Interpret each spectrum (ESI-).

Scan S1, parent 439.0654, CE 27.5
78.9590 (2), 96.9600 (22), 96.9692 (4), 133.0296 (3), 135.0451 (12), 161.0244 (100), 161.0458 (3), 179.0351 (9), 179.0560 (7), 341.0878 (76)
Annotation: Losses from the precursor: H3PO4 to 341.0878. Tentative formulas, best first: C15H20O13P-, score 0.71. Top candidate: [M-H]- of C15H21O13P. If C15H20O13P-: fragments: 341.0878 C15H17O9-, 179.0560 C6H11O6-, 179.0351 C9H7O4-, 161.0244 C9H5O3-, 135.0451 C8H7O2-. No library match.

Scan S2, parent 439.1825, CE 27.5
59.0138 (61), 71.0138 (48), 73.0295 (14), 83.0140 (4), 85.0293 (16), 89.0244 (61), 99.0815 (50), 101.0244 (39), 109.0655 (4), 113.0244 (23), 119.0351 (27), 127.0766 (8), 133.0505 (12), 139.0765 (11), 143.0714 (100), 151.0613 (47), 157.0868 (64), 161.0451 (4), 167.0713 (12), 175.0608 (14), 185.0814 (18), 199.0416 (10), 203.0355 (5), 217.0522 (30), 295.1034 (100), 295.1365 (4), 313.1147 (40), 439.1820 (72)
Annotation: Tentative composition C18H31O12-.
Peaks:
- m/z 59.0138 C2H3O2-
- m/z 71.0138 C3H3O2-
- m/z 73.0295 C3H5O2-
- m/z 85.0293 C4H5O2-
- m/z 89.0244 C3H5O3-
- m/z 99.0815 C6H11O-
- m/z 101.0244 C4H5O3-
- m/z 113.0244 C5H5O3-
- m/z 119.0351 C4H7O4-
- m/z 127.0766 C7H11O2-
- m/z 133.0505 C5H9O4-
- m/z 139.0765 C8H11O2-
- m/z 143.0714 C7H11O3-
- m/z 151.0613 C5H11O5-
- m/z 157.0868 C8H13O3-
- m/z 161.0451 C6H9O5-
- m/z 167.0713 C9H11O3-
- m/z 175.0608 C7H11O5-
- m/z 185.0814 C9H13O4-
- m/z 203.0355 C11H7O4-
- m/z 295.1034 C11H19O9-
- m/z 313.1147 C11H21O10-
- m/z 439.1820 C18H31O12- precursor

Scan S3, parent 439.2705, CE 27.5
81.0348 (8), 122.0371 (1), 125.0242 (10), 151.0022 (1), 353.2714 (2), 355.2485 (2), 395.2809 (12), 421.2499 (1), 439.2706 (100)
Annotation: Tentative composition C24H39O7-.
Peaks:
- m/z 81.0348 C5H5O-
- m/z 122.0371 C7H6O2-•
- m/z 125.0242 C6H5O3-
- m/z 355.2485 C20H35O5- (C4H4O2 lost)
- m/z 395.2809 C23H39O5- (CO2 lost)
- m/z 439.2706 C24H39O7- precursor

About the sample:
Organism listed for the study: Taxus wallichiana var. chinensis
Instrument: Q Exactive
Study: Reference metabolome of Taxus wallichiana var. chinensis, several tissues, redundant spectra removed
